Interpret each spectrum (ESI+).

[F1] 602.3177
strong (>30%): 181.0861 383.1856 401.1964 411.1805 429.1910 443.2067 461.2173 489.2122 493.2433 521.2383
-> No formula scored well. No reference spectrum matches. RT 312 s.

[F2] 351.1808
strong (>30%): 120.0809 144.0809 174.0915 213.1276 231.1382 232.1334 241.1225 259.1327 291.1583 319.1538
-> Neutral losses: CH4O to 319.1538. Fragments with one fitting formula: 144.0809 C10H10N+, 120.0809 C8H10N+. Commonly read as 120.0809 (phenylalanine immonium), though other structures fit. No formula scored well. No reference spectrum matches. RT 312 s.

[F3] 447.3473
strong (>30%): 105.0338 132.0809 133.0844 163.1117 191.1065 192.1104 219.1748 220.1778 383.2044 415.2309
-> Fragments with one fitting formula: 163.1117 C11H15O+, 132.0809 C9H10N+. No formula scored well. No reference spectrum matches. RT 331 s.

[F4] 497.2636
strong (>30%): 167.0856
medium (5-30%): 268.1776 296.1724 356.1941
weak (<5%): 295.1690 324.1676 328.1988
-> Formula candidates: C28H37N2O6+ 0.14. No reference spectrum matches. RT 325 s.

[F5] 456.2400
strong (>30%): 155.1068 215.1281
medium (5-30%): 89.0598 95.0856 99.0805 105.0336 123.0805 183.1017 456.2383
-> Fragments with one fitting formula: 155.1068 C9H15O2+, 123.0805 C8H11O+, 99.0805 C6H11O+, 95.0856 C7H11+, 89.0598 C4H9O2+. Formula candidates: C23H38NO6S+ 0.25. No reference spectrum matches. RT 326 s.

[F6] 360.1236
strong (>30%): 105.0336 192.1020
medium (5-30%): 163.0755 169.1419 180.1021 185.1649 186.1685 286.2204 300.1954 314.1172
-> Neutral losses: CH2O2 to 314.1172. Formula candidates: C22H18NO4+ 0.54; C16H24Cl2N3O2+ 0.16. Assuming C22H18NO4+: assigned ions: 314.1172 C21H16NO2+, 163.0755 C10H11O2+, 105.0336 C7H5O+. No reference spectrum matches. RT 320 s.

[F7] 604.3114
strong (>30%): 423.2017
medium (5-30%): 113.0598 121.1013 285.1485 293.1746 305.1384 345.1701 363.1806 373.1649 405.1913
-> Ion formula probably C32H46NO10+. RT 319 s.
Peak formulas, by exact mass: 113.0598 = C6H9O2+ | 121.1013 = C9H13+ | 285.1485 = C18H21O3+ | 293.1746 = C17H25O4+ | 305.1384 = C17H21O5+ | 345.1701 = C20H25O5+ | 363.1806 = C20H27O6+ | 373.1649 = C21H25O6+ | 405.1913 = C22H29O7+ | 423.2017 = C22H31O8+

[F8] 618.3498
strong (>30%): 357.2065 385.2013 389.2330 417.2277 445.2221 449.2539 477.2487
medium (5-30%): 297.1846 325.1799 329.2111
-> No formula scored well. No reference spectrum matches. RT 316 s.

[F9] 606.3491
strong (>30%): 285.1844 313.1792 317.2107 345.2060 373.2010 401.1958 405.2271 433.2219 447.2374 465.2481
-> No formula scored well. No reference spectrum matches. RT 308 s.

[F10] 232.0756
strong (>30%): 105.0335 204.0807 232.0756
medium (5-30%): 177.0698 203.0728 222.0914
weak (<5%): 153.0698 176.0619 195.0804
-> Likely 2-Cyano-3,3-diphenylacrylic acid, N#CC(C(=O)O)=C(c1ccccc1)c1ccccc1 (C16H11NO2, [M+H-H2O]+). Likely class: Benzene and substituted derivatives. RT 293 s.
Candidates for C16H11NO2 [M+H-H2O]+, with the chance of each: 2-Cyano-3,3-diphenylacrylic acid, N#CC(C(=O)O)=C(c1ccccc1)c1ccccc1 (80%) | not listed (20%)
Peak formulas, by exact mass: 105.0335 = C7H5O+ | 177.0698 = C14H9+ (C2HNO lost) | 203.0728 = C15H9N+• | 204.0807 = C15H10N+ (CO lost) | 232.0756 = C16H10NO+ precursor

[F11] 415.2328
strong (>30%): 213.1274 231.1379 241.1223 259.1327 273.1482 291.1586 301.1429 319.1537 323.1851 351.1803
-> C21H35O8+; most likely C21H34O8 as [M+H]+. No structure assigned. RT 310 s.
Peak formulas, by exact mass: 213.1274 = C15H17O+ | 301.1429 = C18H21O4+ | 319.1537 = C18H23O5+ (C3H12O3 lost) | 323.1851 = C18H27O5+ (C3H8O3 lost) | 351.1803 = C19H27O6+ (C2H8O2 lost)

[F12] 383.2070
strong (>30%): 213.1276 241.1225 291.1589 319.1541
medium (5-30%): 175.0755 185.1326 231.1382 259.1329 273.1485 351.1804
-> C20H31O7+; most likely C20H30O7 as [M+H]+. No structure assigned. Much of the strong signal is not assigned to this ion. RT 312 s.

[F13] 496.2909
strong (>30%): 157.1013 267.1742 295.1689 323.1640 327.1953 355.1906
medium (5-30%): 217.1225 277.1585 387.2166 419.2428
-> Ion formula probably C26H42NO8+. Much of the strong signal is not assigned to this ion. RT 325 s.

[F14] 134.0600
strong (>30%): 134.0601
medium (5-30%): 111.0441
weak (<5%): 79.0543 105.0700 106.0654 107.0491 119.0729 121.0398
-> Ion formula C8H8NO+; adduct and structure open. RT 332 s.

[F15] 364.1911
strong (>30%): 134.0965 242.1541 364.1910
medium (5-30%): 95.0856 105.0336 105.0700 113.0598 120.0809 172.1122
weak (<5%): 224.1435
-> Formula candidates: C23H26NO3+ 0.86. Top candidate: [M+H]+ of C23H25NO3. Assuming C23H26NO3+: main product ions: 242.1541 C16H20NO+, 224.1435 C16H18N+, 172.1122 C12H14N+, 134.0965 C9H12N+, 120.0809 C8H10N+, 113.0598 C6H9O2+, 105.0700 C8H9+, 105.0336 C7H5O+, 95.0856 C7H11+. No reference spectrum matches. RT 311 s.

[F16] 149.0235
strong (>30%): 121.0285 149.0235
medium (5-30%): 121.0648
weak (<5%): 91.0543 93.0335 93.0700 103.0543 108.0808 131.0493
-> Ion formula C8H5O3+; adduct and structure open. This scan alone may not settle the call. RT 308 s.
Peak formulas, by exact mass: 93.0335 = C6H5O+ (C2O2 lost) | 121.0285 = C7H5O2+ (CO lost) | 149.0235 = C8H5O3+ precursor

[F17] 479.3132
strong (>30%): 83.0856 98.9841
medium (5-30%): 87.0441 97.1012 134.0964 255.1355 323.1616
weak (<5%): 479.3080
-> C24H48O7P+; most likely C24H47O7P as [M+H]+. No structure assigned. RT 298 s.
Peak formulas, by exact mass: 83.0856 = C6H11+ | 87.0441 = C4H7O2+ | 97.1012 = C7H13+ | 98.9841 = H4O4P+ | 255.1355 = C10H24O5P+ | 323.1616 = C14H28O6P+ | 479.3080 = C24H48O7P+ precursor

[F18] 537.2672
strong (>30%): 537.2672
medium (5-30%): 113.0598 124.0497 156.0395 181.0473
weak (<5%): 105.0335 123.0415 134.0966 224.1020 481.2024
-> Fragments with one fitting formula: 134.0966 C9H12N+, 113.0598 C6H9O2+. No formula scored well. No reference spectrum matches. RT 331 s.

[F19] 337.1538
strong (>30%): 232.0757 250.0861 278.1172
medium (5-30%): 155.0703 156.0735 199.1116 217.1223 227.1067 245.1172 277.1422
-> C20H21N2O3+; most likely C20H20N2O3 as [M+H]+. No structure assigned. RT 295 s.
Peak formulas, by exact mass: 155.0703 = C8H11O3+ | 199.1116 = C14H15O+ | 217.1223 = C14H17O2+ | 227.1067 = C15H15O2+ | 232.0757 = C16H10NO+ | 245.1172 = C15H17O3+ (C5H4N2 lost) | 250.0861 = C16H12NO2+ (C4H9NO lost) | 278.1172 = C18H16NO2+ (C2H5NO lost)

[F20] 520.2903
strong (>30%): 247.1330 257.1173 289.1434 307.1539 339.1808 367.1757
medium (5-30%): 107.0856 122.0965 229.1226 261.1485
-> Ion formula probably C28H42NO8+. RT 320 s.
Peak formulas, by exact mass: 107.0856 = C8H11+ | 122.0965 = C8H12N+ | 229.1226 = C15H17O2+ | 247.1330 = C15H19O3+ | 257.1173 = C16H17O3+ | 261.1485 = C16H21O3+ | 289.1434 = C17H21O4+ | 307.1539 = C17H23O5+ | 339.1808 = C18H27O6+ | 367.1757 = C19H27O7+

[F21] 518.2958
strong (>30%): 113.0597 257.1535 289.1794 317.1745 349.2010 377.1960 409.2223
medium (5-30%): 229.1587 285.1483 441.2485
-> Fragments with one fitting formula: 113.0597 C6H9O2+. No formula scored well. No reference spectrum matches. RT 297 s.

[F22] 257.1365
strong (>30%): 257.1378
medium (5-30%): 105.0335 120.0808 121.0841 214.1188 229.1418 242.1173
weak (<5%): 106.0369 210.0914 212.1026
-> Ion formula C16H18NO2+; adduct and structure open. What was isolated is the M+1 isotope of that ion. RT 295 s.

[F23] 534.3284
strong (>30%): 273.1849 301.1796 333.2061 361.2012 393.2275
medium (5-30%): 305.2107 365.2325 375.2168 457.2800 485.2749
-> No formula scored well. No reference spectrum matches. RT 320 s.

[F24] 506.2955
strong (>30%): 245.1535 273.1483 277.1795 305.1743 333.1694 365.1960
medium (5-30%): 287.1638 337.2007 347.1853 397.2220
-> Ion formula probably C24H44NO10+. This scan alone may not settle the call. Much of the strong signal is not assigned to this ion. RT 291 s.

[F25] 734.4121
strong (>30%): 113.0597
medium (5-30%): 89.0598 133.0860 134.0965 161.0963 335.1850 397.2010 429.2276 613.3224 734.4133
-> Ion formula probably C39H60NO12+. RT 324 s.
Peak formulas, by exact mass: 89.0598 = C4H9O2+ | 113.0597 = C6H9O2+ | 133.0860 = C6H13O3+ | 134.0965 = C9H12N+ | 161.0963 = C11H13O+ | 335.1850 = C19H27O5+ | 397.2010 = C24H29O5+ | 429.2276 = C25H33O6+ | 613.3224 = C31H49O12+ | 734.4133 = C39H60NO12+ precursor

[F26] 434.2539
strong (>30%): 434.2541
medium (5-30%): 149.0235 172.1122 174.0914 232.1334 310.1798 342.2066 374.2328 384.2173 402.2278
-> C24H36NO6+; most likely C24H35NO6 as [M+H]+. No structure assigned. RT 315 s.
Peak formulas, by exact mass: 149.0235 = C8H5O3+ | 172.1122 = C12H14N+ | 174.0914 = C11H12NO+ | 232.1334 = C14H18NO2+ | 342.2066 = C21H28NO3+ (C3H8O3 lost) | 374.2328 = C22H32NO4+ (C2H4O2 lost) | 384.2173 = C23H30NO4+ (CH6O2 lost) | 402.2278 = C23H32NO5+ (CH4O lost) | 434.2541 = C24H36NO6+ precursor

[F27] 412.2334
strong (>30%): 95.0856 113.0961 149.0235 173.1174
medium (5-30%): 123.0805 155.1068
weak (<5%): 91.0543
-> Formula candidates: C21H34NO7+ 0.88. Assuming C21H34NO7+: main product ions: 173.1174 C9H17O3+, 155.1068 C9H15O2+, 149.0235 C8H5O3+, 123.0805 C8H11O+, 113.0961 C7H13O+, 95.0856 C7H11+, 91.0543 C7H7+. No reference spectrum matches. RT 310 s.

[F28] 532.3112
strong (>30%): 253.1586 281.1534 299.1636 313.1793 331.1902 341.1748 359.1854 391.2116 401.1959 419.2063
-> No formula scored well. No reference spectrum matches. RT 330 s.

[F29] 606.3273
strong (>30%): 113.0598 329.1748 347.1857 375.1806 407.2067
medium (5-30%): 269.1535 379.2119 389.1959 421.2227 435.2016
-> Formula candidates: C32H48NO10+ 0.75. Top candidate: [M+NH4]+ of C32H44O10. Assuming C32H48NO10+: fragment formulas: 435.2016 C23H31O8+, 421.2227 C23H33O7+, 407.2067 C22H31O7+, 389.1959 C22H29O6+, 379.2119 C21H31O6+, 375.1806 C21H27O6+, 347.1857 C20H27O5+, 329.1748 C20H25O4+, 269.1535 C18H21O2+, 113.0598 C6H9O2+. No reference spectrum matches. RT 324 s.

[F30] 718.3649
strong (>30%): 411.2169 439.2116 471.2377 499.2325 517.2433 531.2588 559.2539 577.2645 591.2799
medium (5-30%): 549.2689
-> Formula candidates: C38H53N3NaO9+ 0.15. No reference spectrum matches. RT 297 s.

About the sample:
Organism or sample type: Homo sapiens
Instrument: Q Exactive
Preparation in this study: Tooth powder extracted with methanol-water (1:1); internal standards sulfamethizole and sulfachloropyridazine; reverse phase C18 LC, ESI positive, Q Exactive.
Clinical group: no disease reported
Extract: methanol-water (1:1)
Method: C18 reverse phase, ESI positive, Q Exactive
Material: tooth powder
Study: phase2 1000 teeth
